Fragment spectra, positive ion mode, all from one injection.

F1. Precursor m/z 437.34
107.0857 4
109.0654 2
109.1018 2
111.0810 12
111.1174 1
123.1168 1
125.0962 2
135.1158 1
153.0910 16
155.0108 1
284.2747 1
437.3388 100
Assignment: Low-mass fragments fit 125.0962 C8H13O+, 123.1168 C9H15+, 111.1174 C8H15+, 111.0810 C7H11O+, 109.1018 C8H13+, 109.0654 C7H9O+, 107.0857 C8H11+. No formula scored well. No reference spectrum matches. It comes off at 471 s.

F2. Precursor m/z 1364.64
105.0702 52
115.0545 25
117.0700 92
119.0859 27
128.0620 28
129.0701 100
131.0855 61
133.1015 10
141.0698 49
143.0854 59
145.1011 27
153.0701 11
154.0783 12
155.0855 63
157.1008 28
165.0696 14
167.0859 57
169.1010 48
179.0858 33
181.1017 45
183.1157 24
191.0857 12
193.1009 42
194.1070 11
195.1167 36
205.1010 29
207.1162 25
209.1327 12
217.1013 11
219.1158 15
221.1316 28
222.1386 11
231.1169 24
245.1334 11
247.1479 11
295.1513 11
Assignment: Low-mass fragments fit 169.1010 C13H13+, 167.0859 C13H11+, 157.1008 C12H13+, 155.0855 C12H11+, 145.1011 C11H13+, 143.0854 C11H11+, 141.0698 C11H9+, 133.1015 C10H13+, 131.0855 C10H11+, 129.0701 C10H9+, 119.0859 C9H11+, 117.0700 C9H9+, 115.0545 C9H7+, 105.0702 C8H9+. No formula scored well. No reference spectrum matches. It comes off at 472 s.

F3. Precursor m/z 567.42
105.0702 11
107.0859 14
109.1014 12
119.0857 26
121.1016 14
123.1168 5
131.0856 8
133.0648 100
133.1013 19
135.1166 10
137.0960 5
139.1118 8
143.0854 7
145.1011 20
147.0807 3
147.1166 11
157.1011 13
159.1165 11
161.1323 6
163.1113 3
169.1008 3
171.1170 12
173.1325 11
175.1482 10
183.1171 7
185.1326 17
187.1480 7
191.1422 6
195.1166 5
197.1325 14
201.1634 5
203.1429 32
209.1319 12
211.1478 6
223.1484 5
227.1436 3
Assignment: Low-mass fragments fit 173.1325 C13H17+, 171.1170 C13H15+, 161.1323 C12H17+, 159.1165 C12H15+, 157.1011 C12H13+, 147.1166 C11H15+, 145.1011 C11H13+, 143.0854 C11H11+, 139.1118 C9H15O+, 137.0960 C9H13O+, 135.1166 C10H15+, 133.1013 C10H13+, 131.0856 C10H11+, 119.0857 C9H11+, 109.1014 C8H13+, 107.0859 C8H11+, 105.0702 C8H9+. No formula scored well. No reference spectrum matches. It comes off at 473 s.

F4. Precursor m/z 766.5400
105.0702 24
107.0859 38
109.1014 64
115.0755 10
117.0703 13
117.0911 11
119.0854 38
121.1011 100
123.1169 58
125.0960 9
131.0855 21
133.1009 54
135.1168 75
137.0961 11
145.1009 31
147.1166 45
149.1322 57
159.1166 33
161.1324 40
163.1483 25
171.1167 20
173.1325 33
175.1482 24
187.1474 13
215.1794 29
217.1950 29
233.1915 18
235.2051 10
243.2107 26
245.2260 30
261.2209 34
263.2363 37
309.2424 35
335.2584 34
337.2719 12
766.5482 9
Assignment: Low-mass fragments fit 173.1325 C13H17+, 171.1167 C13H15+, 163.1483 C12H19+, 161.1324 C12H17+, 159.1166 C12H15+, 149.1322 C11H17+, 147.1166 C11H15+, 145.1009 C11H13+, 137.0961 C9H13O+, 135.1168 C10H15+, 133.1009 C10H13+, 131.0855 C10H11+, 125.0960 C8H13O+, 123.1169 C9H15+, 119.0854 C9H11+, 117.0911 C6H13O2+, 117.0703 C9H9+, 115.0755 C6H11O2+, 109.1014 C8H13+, 107.0859 C8H11+, 105.0702 C8H9+. No formula scored well. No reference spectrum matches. It comes off at 475 s.

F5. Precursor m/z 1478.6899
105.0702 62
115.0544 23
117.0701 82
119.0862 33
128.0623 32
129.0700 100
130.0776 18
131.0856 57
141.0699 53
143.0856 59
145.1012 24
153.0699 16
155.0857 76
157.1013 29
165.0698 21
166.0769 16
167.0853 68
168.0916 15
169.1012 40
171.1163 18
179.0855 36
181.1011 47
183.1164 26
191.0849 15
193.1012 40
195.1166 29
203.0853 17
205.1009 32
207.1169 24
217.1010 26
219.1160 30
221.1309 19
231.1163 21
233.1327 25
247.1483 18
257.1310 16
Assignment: Low-mass fragments fit 171.1163 C13H15+, 169.1012 C13H13+, 157.1013 C12H13+, 155.0857 C12H11+, 145.1012 C11H13+, 143.0856 C11H11+, 141.0699 C11H9+, 131.0856 C10H11+, 129.0700 C10H9+, 119.0862 C9H11+, 117.0701 C9H9+, 115.0544 C9H7+, 105.0702 C8H9+. No formula scored well. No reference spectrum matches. It comes off at 475 s.

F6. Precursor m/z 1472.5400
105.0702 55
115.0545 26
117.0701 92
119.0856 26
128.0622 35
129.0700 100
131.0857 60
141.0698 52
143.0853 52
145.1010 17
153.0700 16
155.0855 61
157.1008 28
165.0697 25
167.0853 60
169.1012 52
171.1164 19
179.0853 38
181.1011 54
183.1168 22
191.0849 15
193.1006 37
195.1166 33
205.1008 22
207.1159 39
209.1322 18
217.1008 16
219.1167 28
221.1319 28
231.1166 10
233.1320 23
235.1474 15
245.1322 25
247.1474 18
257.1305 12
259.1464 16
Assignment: Low-mass fragments fit 171.1164 C13H15+, 169.1012 C13H13+, 157.1008 C12H13+, 155.0855 C12H11+, 145.1010 C11H13+, 143.0853 C11H11+, 141.0698 C11H9+, 131.0857 C10H11+, 129.0700 C10H9+, 119.0856 C9H11+, 117.0701 C9H9+, 115.0545 C9H7+, 105.0702 C8H9+. No formula scored well. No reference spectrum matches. It comes off at 475 s.

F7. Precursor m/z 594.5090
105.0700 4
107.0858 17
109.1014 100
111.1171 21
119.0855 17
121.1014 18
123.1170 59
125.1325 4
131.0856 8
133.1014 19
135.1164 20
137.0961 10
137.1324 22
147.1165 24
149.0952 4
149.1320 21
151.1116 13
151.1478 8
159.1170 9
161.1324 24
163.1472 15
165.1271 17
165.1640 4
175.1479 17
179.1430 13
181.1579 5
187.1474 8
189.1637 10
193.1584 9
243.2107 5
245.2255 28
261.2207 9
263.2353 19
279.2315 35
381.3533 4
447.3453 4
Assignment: Low-mass fragments fit 165.1271 C11H17O+, 161.1324 C12H17+, 159.1170 C12H15+, 151.1478 C11H19+, 151.1116 C10H15O+, 149.1320 C11H17+, 147.1165 C11H15+, 137.1324 C10H17+, 137.0961 C9H13O+, 135.1164 C10H15+, 133.1014 C10H13+, 131.0856 C10H11+, 123.1170 C9H15+, 119.0855 C9H11+, 111.1171 C8H15+, 109.1014 C8H13+, 107.0858 C8H11+. No formula scored well. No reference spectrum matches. It comes off at 477 s.

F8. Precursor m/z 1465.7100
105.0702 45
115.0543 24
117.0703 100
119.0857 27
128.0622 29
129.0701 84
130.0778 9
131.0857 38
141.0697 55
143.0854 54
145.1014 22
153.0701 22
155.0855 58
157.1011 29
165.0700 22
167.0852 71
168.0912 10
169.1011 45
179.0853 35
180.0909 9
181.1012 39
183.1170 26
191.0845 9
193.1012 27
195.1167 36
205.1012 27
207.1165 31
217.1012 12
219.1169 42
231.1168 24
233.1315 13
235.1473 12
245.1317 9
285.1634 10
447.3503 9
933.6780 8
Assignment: Low-mass fragments fit 169.1011 C13H13+, 157.1011 C12H13+, 155.0855 C12H11+, 145.1014 C11H13+, 143.0854 C11H11+, 141.0697 C11H9+, 131.0857 C10H11+, 129.0701 C10H9+, 119.0857 C9H11+, 117.0703 C9H9+, 115.0543 C9H7+, 105.0702 C8H9+. No formula scored well. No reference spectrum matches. It comes off at 479 s.

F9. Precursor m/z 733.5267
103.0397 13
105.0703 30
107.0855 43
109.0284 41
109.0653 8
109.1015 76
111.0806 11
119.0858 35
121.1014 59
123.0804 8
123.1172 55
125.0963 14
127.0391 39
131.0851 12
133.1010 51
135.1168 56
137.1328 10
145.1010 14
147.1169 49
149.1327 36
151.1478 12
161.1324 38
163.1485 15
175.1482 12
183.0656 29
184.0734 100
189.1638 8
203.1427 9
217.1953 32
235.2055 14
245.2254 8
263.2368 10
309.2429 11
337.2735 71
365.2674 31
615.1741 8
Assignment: Low-mass fragments fit 163.1485 C12H19+, 161.1324 C12H17+, 151.1478 C11H19+, 149.1327 C11H17+, 147.1169 C11H15+, 145.1010 C11H13+, 137.1328 C10H17+, 135.1168 C10H15+, 133.1010 C10H13+, 131.0851 C10H11+, 127.0391 C6H7O3+, 125.0963 C8H13O+, 123.1172 C9H15+, 123.0804 C8H11O+, 119.0858 C9H11+, 111.0806 C7H11O+, 109.1015 C8H13+, 109.0653 C7H9O+, 109.0284 C6H5O2+, 107.0855 C8H11+, 105.0703 C8H9+. No formula scored well. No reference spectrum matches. It comes off at 487 s.

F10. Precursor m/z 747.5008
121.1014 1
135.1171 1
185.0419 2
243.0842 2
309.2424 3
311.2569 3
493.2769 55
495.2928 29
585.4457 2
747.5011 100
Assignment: No formula scored well. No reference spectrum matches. It comes off at 488 s.

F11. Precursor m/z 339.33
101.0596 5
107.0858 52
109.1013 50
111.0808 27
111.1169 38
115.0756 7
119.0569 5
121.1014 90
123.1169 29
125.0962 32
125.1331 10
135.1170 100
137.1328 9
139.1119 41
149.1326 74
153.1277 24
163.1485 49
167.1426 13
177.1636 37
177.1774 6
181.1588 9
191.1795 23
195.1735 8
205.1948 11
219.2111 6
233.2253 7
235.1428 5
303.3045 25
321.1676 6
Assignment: Low-mass fragments fit 139.1119 C9H15O+, 137.1328 C10H17+, 135.1170 C10H15+, 125.1331 C9H17+, 125.0962 C8H13O+, 123.1169 C9H15+, 115.0756 C6H11O2+, 111.1169 C8H15+, 111.0808 C7H11O+, 109.1013 C8H13+, 107.0858 C8H11+, 101.0596 C5H9O2+. No formula scored well. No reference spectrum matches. It comes off at 489 s.

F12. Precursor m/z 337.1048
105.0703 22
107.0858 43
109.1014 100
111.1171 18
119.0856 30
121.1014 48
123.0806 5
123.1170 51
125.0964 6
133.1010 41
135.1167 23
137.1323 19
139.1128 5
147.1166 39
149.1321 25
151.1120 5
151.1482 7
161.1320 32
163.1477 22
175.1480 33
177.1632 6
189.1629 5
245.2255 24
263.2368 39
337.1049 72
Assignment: Low-mass fragments fit 151.1482 C11H19+, 151.1120 C10H15O+, 149.1321 C11H17+, 147.1166 C11H15+, 137.1323 C10H17+, 135.1167 C10H15+, 133.1010 C10H13+, 125.0964 C8H13O+, 123.1170 C9H15+, 119.0856 C9H11+, 111.1171 C8H15+, 109.1014 C8H13+, 107.0858 C8H11+, 105.0703 C8H9+. No formula scored well. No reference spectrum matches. It comes off at 490 s.

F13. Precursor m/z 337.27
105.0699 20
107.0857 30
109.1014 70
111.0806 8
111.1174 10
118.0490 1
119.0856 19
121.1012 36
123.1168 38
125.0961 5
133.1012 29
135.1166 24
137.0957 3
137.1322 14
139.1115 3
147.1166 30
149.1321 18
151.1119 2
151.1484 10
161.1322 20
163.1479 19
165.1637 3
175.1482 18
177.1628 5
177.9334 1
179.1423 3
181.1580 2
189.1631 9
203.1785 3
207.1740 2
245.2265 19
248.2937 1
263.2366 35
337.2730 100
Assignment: Low-mass fragments fit 137.1322 C10H17+, 135.1166 C10H15+, 133.1012 C10H13+, 125.0961 C8H13O+, 123.1168 C9H15+, 119.0856 C9H11+, 111.1174 C8H15+, 111.0806 C7H11O+, 109.1014 C8H13+, 107.0857 C8H11+, 105.0699 C8H9+. No formula scored well. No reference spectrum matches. It comes off at 491 s.

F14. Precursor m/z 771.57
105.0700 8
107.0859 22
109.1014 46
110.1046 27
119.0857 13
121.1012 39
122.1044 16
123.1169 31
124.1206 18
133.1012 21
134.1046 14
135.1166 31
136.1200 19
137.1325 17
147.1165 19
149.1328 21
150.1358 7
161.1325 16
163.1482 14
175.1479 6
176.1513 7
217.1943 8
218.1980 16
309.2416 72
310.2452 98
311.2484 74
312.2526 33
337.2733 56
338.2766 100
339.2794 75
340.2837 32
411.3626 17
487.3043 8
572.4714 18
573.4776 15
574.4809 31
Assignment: Low-mass fragments fit 163.1482 C12H19+, 161.1325 C12H17+, 149.1328 C11H17+, 147.1165 C11H15+, 137.1325 C10H17+, 135.1166 C10H15+, 133.1012 C10H13+, 123.1169 C9H15+, 119.0857 C9H11+, 109.1014 C8H13+, 107.0859 C8H11+, 105.0700 C8H9+. No formula scored well. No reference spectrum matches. It comes off at 492 s.

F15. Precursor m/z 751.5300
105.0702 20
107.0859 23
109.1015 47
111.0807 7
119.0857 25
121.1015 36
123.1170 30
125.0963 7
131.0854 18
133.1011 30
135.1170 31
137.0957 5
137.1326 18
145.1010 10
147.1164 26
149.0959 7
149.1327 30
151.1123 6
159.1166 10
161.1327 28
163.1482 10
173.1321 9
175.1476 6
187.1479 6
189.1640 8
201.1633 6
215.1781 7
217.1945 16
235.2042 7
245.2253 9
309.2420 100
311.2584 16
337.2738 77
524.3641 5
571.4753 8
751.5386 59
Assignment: Low-mass fragments fit 173.1321 C13H17+, 163.1482 C12H19+, 161.1327 C12H17+, 159.1166 C12H15+, 151.1123 C10H15O+, 149.1327 C11H17+, 149.0959 C10H13O+, 147.1164 C11H15+, 145.1010 C11H13+, 137.1326 C10H17+, 135.1170 C10H15+, 133.1011 C10H13+, 131.0854 C10H11+, 125.0963 C8H13O+, 123.1170 C9H15+, 119.0857 C9H11+, 111.0807 C7H11O+, 109.1015 C8H13+, 107.0859 C8H11+, 105.0702 C8H9+. No formula scored well. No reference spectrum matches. It comes off at 492 s.

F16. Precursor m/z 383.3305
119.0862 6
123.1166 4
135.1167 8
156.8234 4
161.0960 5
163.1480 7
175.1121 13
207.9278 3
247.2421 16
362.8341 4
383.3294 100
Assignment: Low-mass fragments fit 163.1480 C12H19+, 135.1167 C10H15+, 123.1166 C9H15+. No formula scored well. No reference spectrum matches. It comes off at 498 s.

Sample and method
Organisms in the study include: Homo sapiens, Felis catus
MS platform: qExactive
Study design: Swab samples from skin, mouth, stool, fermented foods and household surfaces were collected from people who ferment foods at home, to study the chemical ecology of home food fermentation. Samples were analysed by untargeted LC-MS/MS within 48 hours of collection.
Extract: 70% methanol swab extract
Method: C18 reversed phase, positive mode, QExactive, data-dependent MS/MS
Data set: Fermentation Festival Samples GNPS
